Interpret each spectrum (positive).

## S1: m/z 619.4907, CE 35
strong (>30%): 339.250 [C18H36NaO4+]
medium (5-30%): 264.268 340.253 600.609 601.612
Result: Ion formula probably C36H68NaO6+.

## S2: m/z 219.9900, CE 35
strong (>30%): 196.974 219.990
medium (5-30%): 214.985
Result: Reads as inorganic or metal-containing ion.

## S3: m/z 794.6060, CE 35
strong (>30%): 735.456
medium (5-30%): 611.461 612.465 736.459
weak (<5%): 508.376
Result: Ion formula probably C46H85NO7P+. Much of the strong signal is not assigned to this ion.

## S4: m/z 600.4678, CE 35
strong (>30%): 313.273 415.253 [C18H39O10+]
medium (5-30%): 314.276 416.256 583.441 [C30H63O10+]
Result: Tentatively Polidocanol, CCCCCCCCCCCCOCCOCCOCCOCCOCCOCCOCCOCCOCCO or a related isomer (C30H62O10, [M+NH4]+). Class: Organooxygen compounds.
Structure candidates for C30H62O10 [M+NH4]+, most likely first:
Polidocanol, CCCCCCCCCCCCOCCOCCOCCOCCOCCOCCOCCOCCOCCO 29%
CCCCCCCCCCC(C)OCCOCCOCCOCCOCCOCCOCCOCCOCCO (in silico) 6%
something else 65%

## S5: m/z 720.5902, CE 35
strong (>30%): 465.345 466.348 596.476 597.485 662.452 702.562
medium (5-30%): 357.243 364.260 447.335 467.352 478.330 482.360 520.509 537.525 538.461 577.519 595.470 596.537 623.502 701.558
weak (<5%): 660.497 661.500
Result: Ion formula probably C40H83NO7P+.

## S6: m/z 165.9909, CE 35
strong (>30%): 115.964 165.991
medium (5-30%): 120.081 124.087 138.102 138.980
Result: Reads as inorganic or metal-containing ion.

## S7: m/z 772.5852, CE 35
strong (>30%): 649.516 [C36H74O7P+]
medium (5-30%): 502.328 [C26H49NO6P+] 510.354 [C25H53NO7P+] 648.568 [C37H79NO5P+] 729.483
weak (<5%): 631.506 [C36H72O6P+] 730.487
Result: Ion formula probably C43H83NO8P+.

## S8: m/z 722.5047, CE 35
strong (>30%): 705.478 [C37H69O12+]
medium (5-30%): 291.231 [C19H31O2+] 335.258 [C21H35O3+] 579.337 [C28H51O12+] 597.477 661.452 [C35H65O11+] 706.481
Result: Ion formula probably C37H72NO12+.

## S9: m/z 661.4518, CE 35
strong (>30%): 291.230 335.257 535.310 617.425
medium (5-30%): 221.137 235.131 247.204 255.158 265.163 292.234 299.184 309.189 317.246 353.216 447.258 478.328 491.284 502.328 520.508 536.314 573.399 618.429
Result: Ion C35H65O11+, likely [M+H]+ of C35H64O11; structure open.

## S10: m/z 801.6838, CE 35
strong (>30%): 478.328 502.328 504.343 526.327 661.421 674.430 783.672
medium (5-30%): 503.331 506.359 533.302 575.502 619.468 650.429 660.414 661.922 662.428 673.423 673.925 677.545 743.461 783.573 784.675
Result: Ion formula probably C46H94N2O6P+.

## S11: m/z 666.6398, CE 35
strong (>30%): 311.294 [C20H39O2+] 542.491
medium (5-30%): 312.297 543.494
Result: Ion formula probably C42H84NO4+.
Structure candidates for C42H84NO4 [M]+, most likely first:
dimethylbis[2-(octadecanoyloxy)ethyl]azanium, CCCCCCCCCCCCCCCCCC(=O)OCC[N+](C)(C)CCOC(=O)CCCCCCCCCCCCCCCCC 31%
something else 69%

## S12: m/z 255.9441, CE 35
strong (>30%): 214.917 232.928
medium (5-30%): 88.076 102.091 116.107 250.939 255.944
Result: Reads as inorganic or metal-containing ion.

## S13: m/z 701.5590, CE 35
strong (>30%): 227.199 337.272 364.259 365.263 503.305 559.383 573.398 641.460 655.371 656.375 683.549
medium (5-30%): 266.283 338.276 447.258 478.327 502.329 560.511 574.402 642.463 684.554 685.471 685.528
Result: Ion formula probably C39H78N2O6P+.

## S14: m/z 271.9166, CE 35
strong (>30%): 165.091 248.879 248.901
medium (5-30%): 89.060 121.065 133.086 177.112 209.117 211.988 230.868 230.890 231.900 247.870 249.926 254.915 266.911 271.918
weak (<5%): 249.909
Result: Reads as inorganic or metal-containing ion.

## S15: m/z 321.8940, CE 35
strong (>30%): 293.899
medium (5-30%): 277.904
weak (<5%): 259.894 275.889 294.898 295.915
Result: Reads as inorganic or metal-containing ion.
